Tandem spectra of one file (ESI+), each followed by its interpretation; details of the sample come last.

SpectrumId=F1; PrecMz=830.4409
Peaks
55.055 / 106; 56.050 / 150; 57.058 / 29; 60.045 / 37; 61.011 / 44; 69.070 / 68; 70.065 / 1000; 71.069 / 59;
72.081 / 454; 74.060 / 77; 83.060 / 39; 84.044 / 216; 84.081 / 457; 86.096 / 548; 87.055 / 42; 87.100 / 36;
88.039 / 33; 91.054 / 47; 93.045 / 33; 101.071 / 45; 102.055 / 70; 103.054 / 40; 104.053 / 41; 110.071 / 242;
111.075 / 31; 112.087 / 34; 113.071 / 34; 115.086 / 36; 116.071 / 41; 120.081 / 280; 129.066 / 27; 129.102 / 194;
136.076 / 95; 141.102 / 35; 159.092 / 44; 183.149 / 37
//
Low-mass fragments fit 136.076 C8H10NO+, 129.102 C6H13N2O+, 120.081 C8H10N+, 110.071 C5H8N3+, 102.055 C4H8NO2+, 86.096 C5H12N+, 84.081 C5H10N+, 84.044 C4H6NO+, 74.060 C3H8NO+, 72.081 C4H10N+, 70.065 C4H8N+, 69.070 C5H9+, 56.050 C3H6N+, 55.055 C4H7+. Possible markers: 120.081 (phenylalanine immonium), 110.071 (histidine immonium), 86.096 (leucine or isoleucine immonium). Retention time: 311 s.

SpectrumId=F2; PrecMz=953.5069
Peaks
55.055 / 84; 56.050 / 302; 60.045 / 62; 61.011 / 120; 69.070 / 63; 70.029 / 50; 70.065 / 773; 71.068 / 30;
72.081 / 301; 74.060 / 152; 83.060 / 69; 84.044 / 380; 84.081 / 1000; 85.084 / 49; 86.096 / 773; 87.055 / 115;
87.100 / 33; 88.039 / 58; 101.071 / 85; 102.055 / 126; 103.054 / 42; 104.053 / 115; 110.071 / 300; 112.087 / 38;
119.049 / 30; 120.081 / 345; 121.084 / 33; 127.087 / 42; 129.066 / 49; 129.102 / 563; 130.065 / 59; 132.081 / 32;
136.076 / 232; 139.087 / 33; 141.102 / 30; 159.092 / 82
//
Low-mass fragments fit 159.092 C10H11N2+, 136.076 C8H10NO+, 130.065 C9H8N+, 129.102 C6H13N2O+, 120.081 C8H10N+, 110.071 C5H8N3+, 102.055 C4H8NO2+, 101.071 C4H9N2O+, 88.039 C3H6NO2+, 87.055 C3H7N2O+, 86.096 C5H12N+, 84.081 C5H10N+, 84.044 C4H6NO+, 83.060 C4H7N2+, 74.060 C3H8NO+, 72.081 C4H10N+, 70.065 C4H8N+, 69.070 C5H9+, 60.045 C2H6NO+, 56.050 C3H6N+, 55.055 C4H7+. Possible markers: 136.076 (tyrosine immonium), 120.081 (phenylalanine immonium), 110.071 (histidine immonium). Retention time: 311 s.

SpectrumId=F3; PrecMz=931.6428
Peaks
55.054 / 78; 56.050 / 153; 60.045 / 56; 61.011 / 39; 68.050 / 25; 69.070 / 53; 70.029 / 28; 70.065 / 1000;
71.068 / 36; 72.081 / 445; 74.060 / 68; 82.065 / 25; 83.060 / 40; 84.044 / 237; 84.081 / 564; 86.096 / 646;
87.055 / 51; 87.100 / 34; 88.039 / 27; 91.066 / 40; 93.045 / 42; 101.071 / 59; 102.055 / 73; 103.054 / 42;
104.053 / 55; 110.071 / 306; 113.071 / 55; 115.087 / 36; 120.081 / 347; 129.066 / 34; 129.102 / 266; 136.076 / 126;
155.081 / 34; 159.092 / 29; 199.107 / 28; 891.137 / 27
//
Low-mass fragments fit 136.076 C8H10NO+, 129.102 C6H13N2O+, 120.081 C8H10N+, 113.071 C5H9N2O+, 110.071 C5H8N3+, 102.055 C4H8NO2+, 101.071 C4H9N2O+, 87.055 C3H7N2O+, 86.096 C5H12N+, 84.081 C5H10N+, 84.044 C4H6NO+, 74.060 C3H8NO+, 72.081 C4H10N+, 70.065 C4H8N+, 69.070 C5H9+, 60.045 C2H6NO+, 56.050 C3H6N+, 55.054 C4H7+. Possible markers: 120.081 (phenylalanine immonium), 110.071 (histidine immonium), 86.096 (leucine or isoleucine immonium). Retention time: 311 s.

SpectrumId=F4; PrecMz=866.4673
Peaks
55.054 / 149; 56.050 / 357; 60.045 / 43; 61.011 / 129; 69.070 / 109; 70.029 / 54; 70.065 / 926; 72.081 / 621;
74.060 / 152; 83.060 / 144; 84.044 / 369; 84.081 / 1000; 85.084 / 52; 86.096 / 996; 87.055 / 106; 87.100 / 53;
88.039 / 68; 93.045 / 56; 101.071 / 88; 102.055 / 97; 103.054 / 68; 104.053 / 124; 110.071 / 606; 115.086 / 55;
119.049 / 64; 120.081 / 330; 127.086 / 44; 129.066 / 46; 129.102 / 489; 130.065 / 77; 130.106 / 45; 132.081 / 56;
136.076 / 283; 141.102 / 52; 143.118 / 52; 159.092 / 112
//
Low-mass fragments fit 159.092 C10H11N2+, 143.118 C7H15N2O+, 141.102 C7H13N2O+, 136.076 C8H10NO+, 132.081 C9H10N+, 130.065 C9H8N+, 129.102 C6H13N2O+, 120.081 C8H10N+, 115.086 C5H11N2O+, 110.071 C5H8N3+, 103.054 C8H7+, 102.055 C4H8NO2+, 101.071 C4H9N2O+, 93.045 C5H5N2+, 88.039 C3H6NO2+, 87.055 C3H7N2O+, 86.096 C5H12N+, 84.081 C5H10N+, 84.044 C4H6NO+, 83.060 C4H7N2+, 74.060 C3H8NO+, 72.081 C4H10N+, 70.065 C4H8N+, 70.029 C3H4NO+, 69.070 C5H9+, 56.050 C3H6N+, 55.054 C4H7+. Possible markers: 136.076 (tyrosine immonium), 120.081 (phenylalanine immonium), 110.071 (histidine immonium). Retention time: 312 s.

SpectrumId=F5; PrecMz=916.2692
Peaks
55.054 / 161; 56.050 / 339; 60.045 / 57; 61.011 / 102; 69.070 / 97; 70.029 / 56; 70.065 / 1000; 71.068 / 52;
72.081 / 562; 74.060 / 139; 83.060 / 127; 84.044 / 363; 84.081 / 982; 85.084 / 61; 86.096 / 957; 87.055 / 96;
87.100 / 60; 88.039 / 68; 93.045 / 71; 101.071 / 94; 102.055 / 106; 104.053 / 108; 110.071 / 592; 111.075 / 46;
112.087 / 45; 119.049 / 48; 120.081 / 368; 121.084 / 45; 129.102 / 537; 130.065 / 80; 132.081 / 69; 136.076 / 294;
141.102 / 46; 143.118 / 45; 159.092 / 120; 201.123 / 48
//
Low-mass fragments fit 159.092 C10H11N2+, 136.076 C8H10NO+, 132.081 C9H10N+, 130.065 C9H8N+, 129.102 C6H13N2O+, 120.081 C8H10N+, 110.071 C5H8N3+, 102.055 C4H8NO2+, 101.071 C4H9N2O+, 93.045 C5H5N2+, 88.039 C3H6NO2+, 87.055 C3H7N2O+, 86.096 C5H12N+, 84.081 C5H10N+, 84.044 C4H6NO+, 83.060 C4H7N2+, 74.060 C3H8NO+, 72.081 C4H10N+, 70.065 C4H8N+, 70.029 C3H4NO+, 69.070 C5H9+, 60.045 C2H6NO+, 56.050 C3H6N+, 55.054 C4H7+. Possible markers: 136.076 (tyrosine immonium), 120.081 (phenylalanine immonium), 110.071 (histidine immonium). Retention time: 312 s.

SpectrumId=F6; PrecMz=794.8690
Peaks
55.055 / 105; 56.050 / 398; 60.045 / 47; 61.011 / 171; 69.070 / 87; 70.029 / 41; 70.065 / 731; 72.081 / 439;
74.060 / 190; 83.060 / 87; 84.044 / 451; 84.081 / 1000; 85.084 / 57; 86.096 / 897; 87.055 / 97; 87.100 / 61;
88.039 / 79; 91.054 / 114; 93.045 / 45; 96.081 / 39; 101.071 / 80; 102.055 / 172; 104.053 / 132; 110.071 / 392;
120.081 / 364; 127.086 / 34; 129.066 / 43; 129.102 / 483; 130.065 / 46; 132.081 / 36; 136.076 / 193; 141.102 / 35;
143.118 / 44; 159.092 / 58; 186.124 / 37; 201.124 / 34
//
Low-mass fragments fit 159.092 C10H11N2+, 136.076 C8H10NO+, 129.102 C6H13N2O+, 120.081 C8H10N+, 110.071 C5H8N3+, 102.055 C4H8NO2+, 101.071 C4H9N2O+, 91.054 C7H7+, 88.039 C3H6NO2+, 87.055 C3H7N2O+, 86.096 C5H12N+, 84.081 C5H10N+, 84.044 C4H6NO+, 83.060 C4H7N2+, 74.060 C3H8NO+, 72.081 C4H10N+, 70.065 C4H8N+, 69.070 C5H9+, 56.050 C3H6N+, 55.055 C4H7+. Possible markers: 136.076 (tyrosine immonium), 120.081 (phenylalanine immonium), 110.071 (histidine immonium). Retention time: 312 s.

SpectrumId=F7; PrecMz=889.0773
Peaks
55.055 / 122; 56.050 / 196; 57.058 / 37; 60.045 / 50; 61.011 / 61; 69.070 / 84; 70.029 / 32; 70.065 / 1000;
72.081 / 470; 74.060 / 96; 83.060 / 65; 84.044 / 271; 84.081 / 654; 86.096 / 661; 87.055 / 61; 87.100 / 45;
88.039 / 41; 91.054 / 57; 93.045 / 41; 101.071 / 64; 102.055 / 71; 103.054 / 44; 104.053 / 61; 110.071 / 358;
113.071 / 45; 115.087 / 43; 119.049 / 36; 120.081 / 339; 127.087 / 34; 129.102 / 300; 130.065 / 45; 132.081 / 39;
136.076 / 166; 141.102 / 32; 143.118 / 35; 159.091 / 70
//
Low-mass fragments fit 159.091 C10H11N2+, 136.076 C8H10NO+, 129.102 C6H13N2O+, 120.081 C8H10N+, 110.071 C5H8N3+, 102.055 C4H8NO2+, 101.071 C4H9N2O+, 91.054 C7H7+, 87.055 C3H7N2O+, 86.096 C5H12N+, 84.081 C5H10N+, 84.044 C4H6NO+, 83.060 C4H7N2+, 74.060 C3H8NO+, 72.081 C4H10N+, 70.065 C4H8N+, 69.070 C5H9+, 60.045 C2H6NO+, 56.050 C3H6N+, 55.055 C4H7+. Possible markers: 136.076 (tyrosine immonium), 120.081 (phenylalanine immonium), 110.071 (histidine immonium). Retention time: 313 s.

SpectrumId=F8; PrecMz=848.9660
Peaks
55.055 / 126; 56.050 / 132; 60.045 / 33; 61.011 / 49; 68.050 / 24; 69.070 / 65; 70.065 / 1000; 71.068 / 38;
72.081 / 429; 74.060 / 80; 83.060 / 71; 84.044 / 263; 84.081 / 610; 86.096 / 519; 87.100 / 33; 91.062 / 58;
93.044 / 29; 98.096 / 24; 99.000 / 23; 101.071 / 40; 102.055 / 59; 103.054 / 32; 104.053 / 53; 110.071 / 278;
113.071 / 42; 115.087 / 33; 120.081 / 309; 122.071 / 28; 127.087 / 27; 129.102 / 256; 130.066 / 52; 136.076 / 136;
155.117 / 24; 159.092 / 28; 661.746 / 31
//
Low-mass fragments fit 136.076 C8H10NO+, 129.102 C6H13N2O+, 120.081 C8H10N+, 110.071 C5H8N3+, 102.055 C4H8NO2+, 86.096 C5H12N+, 84.081 C5H10N+, 84.044 C4H6NO+, 83.060 C4H7N2+, 74.060 C3H8NO+, 72.081 C4H10N+, 70.065 C4H8N+, 69.070 C5H9+, 56.050 C3H6N+, 55.055 C4H7+. Possible markers: 120.081 (phenylalanine immonium), 110.071 (histidine immonium), 86.096 (leucine or isoleucine immonium). Retention time: 313 s.

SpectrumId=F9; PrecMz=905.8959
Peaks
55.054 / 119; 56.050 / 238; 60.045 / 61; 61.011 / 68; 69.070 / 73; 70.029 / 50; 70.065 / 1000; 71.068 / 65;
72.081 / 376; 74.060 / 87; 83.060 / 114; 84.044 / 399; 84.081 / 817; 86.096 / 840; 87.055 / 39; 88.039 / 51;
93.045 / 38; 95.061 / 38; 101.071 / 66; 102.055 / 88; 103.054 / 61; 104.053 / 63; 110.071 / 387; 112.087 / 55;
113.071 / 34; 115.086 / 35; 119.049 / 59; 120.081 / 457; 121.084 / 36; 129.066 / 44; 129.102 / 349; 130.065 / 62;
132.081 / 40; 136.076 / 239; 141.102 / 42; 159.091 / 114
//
Low-mass fragments fit 136.076 C8H10NO+, 130.065 C9H8N+, 129.102 C6H13N2O+, 120.081 C8H10N+, 112.087 C5H10N3+, 110.071 C5H8N3+, 103.054 C8H7+, 102.055 C4H8NO2+, 101.071 C4H9N2O+, 88.039 C3H6NO2+, 86.096 C5H12N+, 84.081 C5H10N+, 84.044 C4H6NO+, 83.060 C4H7N2+, 74.060 C3H8NO+, 72.081 C4H10N+, 70.065 C4H8N+, 70.029 C3H4NO+, 69.070 C5H9+, 60.045 C2H6NO+, 56.050 C3H6N+, 55.054 C4H7+. Possible markers: 136.076 (tyrosine immonium), 120.081 (phenylalanine immonium), 110.071 (histidine immonium). Retention time: 313 s.

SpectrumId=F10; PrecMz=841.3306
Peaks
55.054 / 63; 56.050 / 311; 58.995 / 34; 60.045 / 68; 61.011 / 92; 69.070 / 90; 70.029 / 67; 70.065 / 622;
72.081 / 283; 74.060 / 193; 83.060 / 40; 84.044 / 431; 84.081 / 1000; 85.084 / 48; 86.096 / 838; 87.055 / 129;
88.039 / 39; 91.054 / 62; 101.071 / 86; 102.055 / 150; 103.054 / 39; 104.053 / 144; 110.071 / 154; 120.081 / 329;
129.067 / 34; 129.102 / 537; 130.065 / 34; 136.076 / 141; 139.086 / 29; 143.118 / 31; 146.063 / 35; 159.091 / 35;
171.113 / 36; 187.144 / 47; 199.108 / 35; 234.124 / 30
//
Low-mass fragments fit 136.076 C8H10NO+, 129.102 C6H13N2O+, 120.081 C8H10N+, 110.071 C5H8N3+, 102.055 C4H8NO2+, 101.071 C4H9N2O+, 91.054 C7H7+, 87.055 C3H7N2O+, 86.096 C5H12N+, 84.081 C5H10N+, 84.044 C4H6NO+, 74.060 C3H8NO+, 72.081 C4H10N+, 70.065 C4H8N+, 70.029 C3H4NO+, 69.070 C5H9+, 60.045 C2H6NO+, 56.050 C3H6N+, 55.054 C4H7+. Possible markers: 120.081 (phenylalanine immonium), 110.071 (histidine immonium), 86.096 (leucine or isoleucine immonium). Retention time: 314 s.

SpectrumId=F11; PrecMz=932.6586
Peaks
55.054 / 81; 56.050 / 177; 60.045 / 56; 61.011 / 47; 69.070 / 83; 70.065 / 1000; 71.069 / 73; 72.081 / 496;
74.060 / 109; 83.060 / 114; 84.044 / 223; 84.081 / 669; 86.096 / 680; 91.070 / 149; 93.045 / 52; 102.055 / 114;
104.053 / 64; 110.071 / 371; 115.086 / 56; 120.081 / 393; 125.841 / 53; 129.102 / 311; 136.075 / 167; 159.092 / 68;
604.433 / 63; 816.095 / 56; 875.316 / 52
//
Low-mass fragments fit 159.092 C10H11N2+, 136.075 C8H10NO+, 129.102 C6H13N2O+, 120.081 C8H10N+, 115.086 C5H11N2O+, 110.071 C5H8N3+, 102.055 C4H8NO2+, 93.045 C5H5N2+, 86.096 C5H12N+, 84.081 C5H10N+, 84.044 C4H6NO+, 83.060 C4H7N2+, 74.060 C3H8NO+, 72.081 C4H10N+, 70.065 C4H8N+, 69.070 C5H9+, 60.045 C2H6NO+, 56.050 C3H6N+, 55.054 C4H7+. Possible markers: 136.075 (tyrosine immonium), 120.081 (phenylalanine immonium), 110.071 (histidine immonium). Retention time: 314 s.

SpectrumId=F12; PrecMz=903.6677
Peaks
55.054 / 138 [C4H7+]; 56.050 / 187 [C3H6N+]; 60.045 / 91 [C2H6NO+]; 61.011 / 45; 69.070 / 91 [C5H9+]; 70.029 / 45 [C3H4NO+]; 70.065 / 1000 [C4H8N+]; 71.068 / 40;
72.081 / 416 [C4H10N+]; 74.060 / 81 [C3H8NO+]; 83.060 / 65 [C4H7N2+]; 84.044 / 301 [C4H6NO+]; 84.081 / 760 [C5H10N+]; 86.096 / 657 [C5H12N+]; 87.055 / 68 [C3H7N2O+]; 88.039 / 42 [C3H6NO2+];
91.054 / 117 [C7H7+]; 91.070 / 92; 93.044 / 65 [C5H5N2+]; 101.071 / 86 [C4H9N2O+]; 102.055 / 66 [C4H8NO2+]; 103.054 / 61 [C8H7+]; 104.053 / 61; 110.071 / 311;
115.086 / 86 [C5H11N2O+]; 119.049 / 59 [C8H7O+]; 120.081 / 471 [C8H10N+]; 121.084 / 43; 129.102 / 298 [C6H13N2O+]; 130.065 / 66 [C9H8N+]; 132.081 / 72 [C9H10N+]; 136.076 / 248 [C8H10NO+];
143.118 / 44 [C7H15N2O+]; 159.091 / 68 [C10H11N2+]; 771.833 / 41; 834.690 / 46
//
Ion formula probably C52H91N2O10+. This ion alone may not settle the call. Retention time: 314 s.

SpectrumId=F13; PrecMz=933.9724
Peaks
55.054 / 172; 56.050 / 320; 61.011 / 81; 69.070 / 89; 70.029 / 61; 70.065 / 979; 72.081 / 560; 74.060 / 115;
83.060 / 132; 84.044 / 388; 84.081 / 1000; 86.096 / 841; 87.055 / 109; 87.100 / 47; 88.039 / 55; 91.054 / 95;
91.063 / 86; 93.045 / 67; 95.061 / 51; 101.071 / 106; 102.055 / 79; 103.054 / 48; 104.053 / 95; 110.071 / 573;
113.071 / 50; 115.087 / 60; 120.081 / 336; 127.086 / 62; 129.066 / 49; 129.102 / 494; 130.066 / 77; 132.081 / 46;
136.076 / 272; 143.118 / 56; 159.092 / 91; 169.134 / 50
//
Low-mass fragments fit 169.134 C9H17N2O+, 159.092 C10H11N2+, 143.118 C7H15N2O+, 136.076 C8H10NO+, 130.066 C9H8N+, 129.102 C6H13N2O+, 127.086 C6H11N2O+, 120.081 C8H10N+, 115.087 C5H11N2O+, 110.071 C5H8N3+, 102.055 C4H8NO2+, 101.071 C4H9N2O+, 95.061 C5H7N2+, 93.045 C5H5N2+, 91.054 C7H7+, 88.039 C3H6NO2+, 87.055 C3H7N2O+, 86.096 C5H12N+, 84.081 C5H10N+, 84.044 C4H6NO+, 83.060 C4H7N2+, 74.060 C3H8NO+, 72.081 C4H10N+, 70.065 C4H8N+, 70.029 C3H4NO+, 69.070 C5H9+, 56.050 C3H6N+, 55.054 C4H7+. Possible markers: 136.076 (tyrosine immonium), 120.081 (phenylalanine immonium), 110.071 (histidine immonium). Retention time: 314 s.

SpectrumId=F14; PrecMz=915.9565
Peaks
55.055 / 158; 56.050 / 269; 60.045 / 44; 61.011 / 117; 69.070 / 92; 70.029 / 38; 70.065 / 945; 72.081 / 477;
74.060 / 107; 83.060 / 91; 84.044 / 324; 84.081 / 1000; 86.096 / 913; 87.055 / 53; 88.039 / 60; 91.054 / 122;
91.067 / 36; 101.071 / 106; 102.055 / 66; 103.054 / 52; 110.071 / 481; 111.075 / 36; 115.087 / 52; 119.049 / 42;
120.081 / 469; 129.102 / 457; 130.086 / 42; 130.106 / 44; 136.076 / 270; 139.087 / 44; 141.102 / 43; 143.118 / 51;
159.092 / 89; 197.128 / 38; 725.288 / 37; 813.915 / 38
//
Low-mass fragments fit 159.092 C10H11N2+, 143.118 C7H15N2O+, 136.076 C8H10NO+, 129.102 C6H13N2O+, 120.081 C8H10N+, 115.087 C5H11N2O+, 110.071 C5H8N3+, 103.054 C8H7+, 102.055 C4H8NO2+, 101.071 C4H9N2O+, 91.054 C7H7+, 88.039 C3H6NO2+, 87.055 C3H7N2O+, 86.096 C5H12N+, 84.081 C5H10N+, 84.044 C4H6NO+, 83.060 C4H7N2+, 74.060 C3H8NO+, 72.081 C4H10N+, 70.065 C4H8N+, 69.070 C5H9+, 56.050 C3H6N+, 55.055 C4H7+. Possible markers: 136.076 (tyrosine immonium), 120.081 (phenylalanine immonium), 110.071 (histidine immonium). Retention time: 317 s.

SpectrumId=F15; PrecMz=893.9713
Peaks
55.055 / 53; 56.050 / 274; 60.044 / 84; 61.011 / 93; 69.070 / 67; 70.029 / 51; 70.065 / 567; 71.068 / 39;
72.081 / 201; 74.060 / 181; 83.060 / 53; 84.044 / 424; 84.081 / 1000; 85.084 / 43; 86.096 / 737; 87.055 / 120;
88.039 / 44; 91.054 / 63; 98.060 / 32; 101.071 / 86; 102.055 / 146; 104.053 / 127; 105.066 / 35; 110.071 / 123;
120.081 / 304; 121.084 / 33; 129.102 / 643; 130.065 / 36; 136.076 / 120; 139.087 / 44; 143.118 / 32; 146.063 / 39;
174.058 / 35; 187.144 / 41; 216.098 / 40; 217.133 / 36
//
Low-mass fragments fit 136.076 C8H10NO+, 129.102 C6H13N2O+, 120.081 C8H10N+, 110.071 C5H8N3+, 102.055 C4H8NO2+, 101.071 C4H9N2O+, 91.054 C7H7+, 87.055 C3H7N2O+, 86.096 C5H12N+, 84.081 C5H10N+, 84.044 C4H6NO+, 83.060 C4H7N2+, 74.060 C3H8NO+, 72.081 C4H10N+, 70.065 C4H8N+, 70.029 C3H4NO+, 69.070 C5H9+, 60.044 C2H6NO+, 56.050 C3H6N+, 55.055 C4H7+. Possible markers: 120.081 (phenylalanine immonium), 86.096 (leucine or isoleucine immonium), 84.081 (lysine or pipecolate immonium). Retention time: 317 s.

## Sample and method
Source: Mus musculus
Instrument: Q Exactive
Extract: 70% methanol
Material: ileum
Dataset: BAAT knockout mouse metabolome
Keywords: Mouse, bile acid, BAAT
Accession: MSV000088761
